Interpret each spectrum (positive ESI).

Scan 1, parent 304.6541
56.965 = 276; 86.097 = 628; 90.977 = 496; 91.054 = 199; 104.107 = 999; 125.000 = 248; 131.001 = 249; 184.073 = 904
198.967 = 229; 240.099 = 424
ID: By mass alone: 104.107 C5H14NO+, 91.054 C7H7+, 86.097 C5H12N+. RT 4.6 min.

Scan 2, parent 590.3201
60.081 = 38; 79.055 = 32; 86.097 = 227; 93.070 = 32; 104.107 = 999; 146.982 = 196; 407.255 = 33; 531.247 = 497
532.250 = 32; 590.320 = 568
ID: A weak lead: LPC 22:6, C30H50NO7P, [M+Na]+. (p = 0.70). RT 4.5 min.
Peaks:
  86.097 = C5H12N+
  104.107 = C5H14NO+
  146.982 = C2H5NaO4P+
  531.247 = C27H41NaO7P+
  590.320 = C30H50NNaO7P+ (precursor)

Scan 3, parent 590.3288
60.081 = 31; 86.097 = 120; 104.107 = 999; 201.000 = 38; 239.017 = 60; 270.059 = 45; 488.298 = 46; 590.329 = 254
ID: By mass alone: 104.107 C5H14NO+, 86.097 C5H12N+. RT 4.9 min.

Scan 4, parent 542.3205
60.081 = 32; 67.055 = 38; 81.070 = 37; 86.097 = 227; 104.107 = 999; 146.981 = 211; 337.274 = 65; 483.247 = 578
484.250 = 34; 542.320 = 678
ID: Ion C26H50NNaO7P+, likely [M+Na]+ of C26H50NO7P; structure open. Class: Glycerophospholipids. (p = 0.96). RT 4.5 min.
Peaks:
  86.097 = C5H12N+
  104.107 = C5H14NO+
  146.981 = C2H5NaO4P+
  337.274 = C21H37O3+
  483.247 = C23H41NaO7P+
  542.320 = C26H50NNaO7P+ (precursor)

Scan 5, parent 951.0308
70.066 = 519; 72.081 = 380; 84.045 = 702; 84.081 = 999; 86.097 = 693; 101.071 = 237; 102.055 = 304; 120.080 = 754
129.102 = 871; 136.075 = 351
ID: By mass alone: 136.075 C8H10NO+, 129.102 C6H13N2O+, 120.080 C8H10N+, 102.055 C4H8NO2+, 101.071 C4H9N2O+, 86.097 C5H12N+, 84.081 C5H10N+, 84.045 C4H6NO+, 72.081 C4H10N+, 70.066 C4H8N+. RT 3.4 min.

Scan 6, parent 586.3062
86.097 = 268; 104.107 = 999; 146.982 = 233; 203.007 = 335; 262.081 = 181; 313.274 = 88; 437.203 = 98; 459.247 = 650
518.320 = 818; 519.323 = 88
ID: By mass alone: 104.107 C5H14NO+, 86.097 C5H12N+. RT 4.7 min.

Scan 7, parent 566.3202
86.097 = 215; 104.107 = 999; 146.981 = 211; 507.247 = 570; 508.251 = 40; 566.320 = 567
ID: A weak lead: LPC 20:4, C28H50NO7P, [M+Na]+. (p = 0.54). RT 4.5 min.
Peaks:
  86.097 = C5H12N+
  104.107 = C5H14NO+
  146.981 = C2H5NaO4P+
  507.247 = C25H41NaO7P+
  566.320 = C28H50NNaO7P+ (precursor)

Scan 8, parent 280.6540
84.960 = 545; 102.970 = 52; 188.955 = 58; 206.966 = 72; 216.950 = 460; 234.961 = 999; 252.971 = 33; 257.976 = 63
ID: Reads as inorganic or metal-containing ion. (p = 0.65). RT 4.9 min.

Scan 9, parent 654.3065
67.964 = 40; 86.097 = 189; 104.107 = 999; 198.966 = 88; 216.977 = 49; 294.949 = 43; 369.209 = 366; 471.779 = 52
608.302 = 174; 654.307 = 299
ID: Precursor loses CH2O2 to 608.302. By mass alone: 104.107 C5H14NO+, 86.097 C5H12N+. RT 4.6 min.

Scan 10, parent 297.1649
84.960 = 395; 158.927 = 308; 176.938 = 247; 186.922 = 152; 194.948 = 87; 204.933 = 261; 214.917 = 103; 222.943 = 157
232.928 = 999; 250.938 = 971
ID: Reads as inorganic or metal-containing ion. (p = 0.80). RT 4.7 min.

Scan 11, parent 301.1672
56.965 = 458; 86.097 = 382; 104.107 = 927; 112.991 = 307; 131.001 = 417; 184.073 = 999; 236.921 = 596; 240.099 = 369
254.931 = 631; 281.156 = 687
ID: By mass alone: 104.107 C5H14NO+, 86.097 C5H12N+. RT 4.9 min.

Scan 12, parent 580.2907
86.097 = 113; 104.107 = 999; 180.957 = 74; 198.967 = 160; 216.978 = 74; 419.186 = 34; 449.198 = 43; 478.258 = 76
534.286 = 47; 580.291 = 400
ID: By mass alone: 104.107 C5H14NO+, 86.097 C5H12N+. RT 4.8 min.

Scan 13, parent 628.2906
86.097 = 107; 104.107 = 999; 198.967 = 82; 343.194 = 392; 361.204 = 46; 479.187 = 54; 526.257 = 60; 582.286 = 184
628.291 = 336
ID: Precursor loses CH2O2 to 582.286. By mass alone: 104.107 C5H14NO+, 86.097 C5H12N+. Candidate ion formulas, none certain: C32H47NNaO8S+, score 0.13. RT 4.5 min.

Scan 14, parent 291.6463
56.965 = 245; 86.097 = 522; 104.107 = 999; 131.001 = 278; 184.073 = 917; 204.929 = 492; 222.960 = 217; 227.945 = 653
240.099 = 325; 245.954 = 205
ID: By mass alone: 86.097 C5H12N+. RT 4.5 min.

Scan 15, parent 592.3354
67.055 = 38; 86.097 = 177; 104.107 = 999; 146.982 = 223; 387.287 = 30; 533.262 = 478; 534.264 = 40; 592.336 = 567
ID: A weak lead: LPC 22:5, C30H52NO7P, [M+Na]+. (p = 0.57). RT 4.6 min.
Peaks:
  86.097 = C5H12N+
  104.107 = C5H14NO+
  146.982 = C2H5NaO4P+
  533.262 = C27H43NaO7P+
  592.336 = C30H52NNaO7P+ (precursor)

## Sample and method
Run type: medium control
Method: positive mode LC-MS, Q Exactive
Material: cancer cell extract
Title: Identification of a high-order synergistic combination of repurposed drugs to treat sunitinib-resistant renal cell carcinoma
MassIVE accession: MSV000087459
